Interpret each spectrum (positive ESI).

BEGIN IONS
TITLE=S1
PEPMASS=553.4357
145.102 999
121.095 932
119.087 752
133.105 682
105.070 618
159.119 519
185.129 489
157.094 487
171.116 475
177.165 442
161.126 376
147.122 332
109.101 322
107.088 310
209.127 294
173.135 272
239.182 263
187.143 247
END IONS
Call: By mass alone: 145.102 C11H13+, 109.101 C8H13+, 105.070 C8H9+. No formula scored well. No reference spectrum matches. Retention time: 6.4 min. Collision energy 20.

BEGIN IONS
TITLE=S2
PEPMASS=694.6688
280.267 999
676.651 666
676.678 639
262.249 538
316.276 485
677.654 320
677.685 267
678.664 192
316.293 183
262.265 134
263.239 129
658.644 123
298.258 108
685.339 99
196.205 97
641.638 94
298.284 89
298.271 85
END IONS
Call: Tentative composition C44H88NO4+. A better scan would help confirm this. Some main peaks are unassigned, so the spectrum may be mixed. Retention time: 6.4 min. Collision energy 20.

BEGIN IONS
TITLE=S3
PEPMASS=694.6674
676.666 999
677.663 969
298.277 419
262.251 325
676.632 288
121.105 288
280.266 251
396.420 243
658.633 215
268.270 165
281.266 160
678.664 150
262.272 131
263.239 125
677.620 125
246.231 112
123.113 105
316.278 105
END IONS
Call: Tentative composition C44H88NO4+. A better scan would help confirm this. Retention time: 6.4 min. Collision energy 20.

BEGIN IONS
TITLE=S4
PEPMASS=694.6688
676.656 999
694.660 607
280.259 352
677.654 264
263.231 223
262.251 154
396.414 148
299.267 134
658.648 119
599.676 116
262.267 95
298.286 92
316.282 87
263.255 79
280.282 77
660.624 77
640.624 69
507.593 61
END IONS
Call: Precursor loses 2 H2O to 658.648. No formula scored well. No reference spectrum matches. Retention time: 6.4 min. Collision energy 20.

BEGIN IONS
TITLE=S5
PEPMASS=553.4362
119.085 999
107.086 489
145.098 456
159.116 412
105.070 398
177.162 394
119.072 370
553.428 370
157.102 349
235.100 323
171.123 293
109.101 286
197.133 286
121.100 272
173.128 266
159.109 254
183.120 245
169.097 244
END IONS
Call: By mass alone: 169.097 C8H13N2O2+, 145.098 C6H13N2O2+, 109.101 C8H13+, 107.086 C8H11+, 105.070 C8H9+. No formula scored well. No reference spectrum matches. Retention time: 6.5 min. Collision energy 20.

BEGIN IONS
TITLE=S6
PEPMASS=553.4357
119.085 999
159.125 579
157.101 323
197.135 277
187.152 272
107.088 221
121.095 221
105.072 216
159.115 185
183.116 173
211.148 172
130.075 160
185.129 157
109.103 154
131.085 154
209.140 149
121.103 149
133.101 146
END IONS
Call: By mass alone: 157.101 C12H13+, 133.101 C10H13+. No formula scored well. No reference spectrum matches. Retention time: 6.4 min. Collision energy 20.

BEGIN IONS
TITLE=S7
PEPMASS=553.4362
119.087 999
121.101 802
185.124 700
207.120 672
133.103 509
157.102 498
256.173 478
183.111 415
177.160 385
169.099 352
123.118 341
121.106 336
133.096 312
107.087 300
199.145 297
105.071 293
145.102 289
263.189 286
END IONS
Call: No formula scored well. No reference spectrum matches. Retention time: 6.5 min. Collision energy 20.

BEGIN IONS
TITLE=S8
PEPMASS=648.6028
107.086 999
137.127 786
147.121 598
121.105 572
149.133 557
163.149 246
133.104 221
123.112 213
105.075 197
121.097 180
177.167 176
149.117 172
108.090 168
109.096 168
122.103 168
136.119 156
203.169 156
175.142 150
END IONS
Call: By mass alone: 149.133 C11H17+, 149.117 C7H17O3+, 107.086 C8H11+. No formula scored well. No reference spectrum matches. Retention time: 6.4 min. Collision energy 20.

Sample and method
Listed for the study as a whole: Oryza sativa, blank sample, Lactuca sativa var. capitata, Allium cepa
MS platform: Waters Xevo G2 Q-Tof
Sample metadata: tissue: leaf, stem; cultivar: White star; organism: Allium fistulosum
Dataset: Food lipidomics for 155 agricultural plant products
